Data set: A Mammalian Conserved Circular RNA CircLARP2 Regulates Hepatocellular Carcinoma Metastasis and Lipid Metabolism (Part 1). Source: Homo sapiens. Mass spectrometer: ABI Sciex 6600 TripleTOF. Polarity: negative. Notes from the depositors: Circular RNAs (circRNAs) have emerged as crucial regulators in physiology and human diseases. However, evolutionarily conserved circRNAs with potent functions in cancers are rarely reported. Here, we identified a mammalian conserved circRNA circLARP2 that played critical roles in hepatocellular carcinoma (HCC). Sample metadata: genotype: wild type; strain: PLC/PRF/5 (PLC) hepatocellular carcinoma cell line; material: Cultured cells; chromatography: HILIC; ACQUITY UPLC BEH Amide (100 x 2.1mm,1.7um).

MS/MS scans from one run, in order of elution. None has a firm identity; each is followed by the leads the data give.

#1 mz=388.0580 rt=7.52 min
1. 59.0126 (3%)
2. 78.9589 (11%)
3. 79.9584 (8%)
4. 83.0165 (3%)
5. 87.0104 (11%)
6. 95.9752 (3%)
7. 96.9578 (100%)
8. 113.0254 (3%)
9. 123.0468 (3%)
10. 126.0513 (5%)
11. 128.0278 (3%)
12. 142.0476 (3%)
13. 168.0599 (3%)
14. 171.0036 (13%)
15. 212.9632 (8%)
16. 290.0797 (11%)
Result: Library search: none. Ranked ion formulas (unconfirmed): C17H14ClF3NO4- (score 0.09, explains 90%). Losses from the precursor: H3PO4 to 290.0797.

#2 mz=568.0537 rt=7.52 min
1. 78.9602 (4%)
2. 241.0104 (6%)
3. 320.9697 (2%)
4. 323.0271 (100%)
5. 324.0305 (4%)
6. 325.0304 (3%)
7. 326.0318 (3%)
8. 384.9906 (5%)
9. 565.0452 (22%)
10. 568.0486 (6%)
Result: Ion formula probably C16H20N5O14P2-. This ion alone may not settle the call. (p = 0.58)

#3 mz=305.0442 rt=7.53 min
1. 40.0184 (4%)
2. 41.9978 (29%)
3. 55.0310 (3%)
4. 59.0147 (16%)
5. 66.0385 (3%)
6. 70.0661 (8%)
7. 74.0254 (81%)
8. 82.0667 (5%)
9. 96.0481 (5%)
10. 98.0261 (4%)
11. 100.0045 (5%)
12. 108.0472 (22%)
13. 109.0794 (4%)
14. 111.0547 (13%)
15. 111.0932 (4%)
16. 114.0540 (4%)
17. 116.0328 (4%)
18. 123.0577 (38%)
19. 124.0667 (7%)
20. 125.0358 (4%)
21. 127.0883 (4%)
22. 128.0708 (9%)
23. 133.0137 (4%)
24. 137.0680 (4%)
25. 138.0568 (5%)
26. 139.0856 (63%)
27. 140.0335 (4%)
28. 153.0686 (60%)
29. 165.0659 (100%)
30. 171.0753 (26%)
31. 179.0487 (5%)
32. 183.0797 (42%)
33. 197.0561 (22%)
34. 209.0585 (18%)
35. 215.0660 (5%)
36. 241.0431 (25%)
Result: Ion formula probably C10H13N2O7S-. (p = 0.63).
Peak assignments: m/z 215.0660 C8H11N2O5- loss of C2H2O2S; m/z 197.0561 C8H9N2O4-; m/z 165.0659 C8H9N2O2-; m/z 138.0568 C7H8NO2-; m/z 128.0708 C6H10NO2-; m/z 123.0577 C6H7N2O-; m/z 111.0547 C5H7N2O-; m/z 100.0045 C3H2NO3-; m/z 82.0667 C5H8N-; m/z 74.0254 C2H4NO2-; m/z 70.0661 C4H8N-; m/z 59.0147 C2H3O2-; m/z 41.9978 CNO-
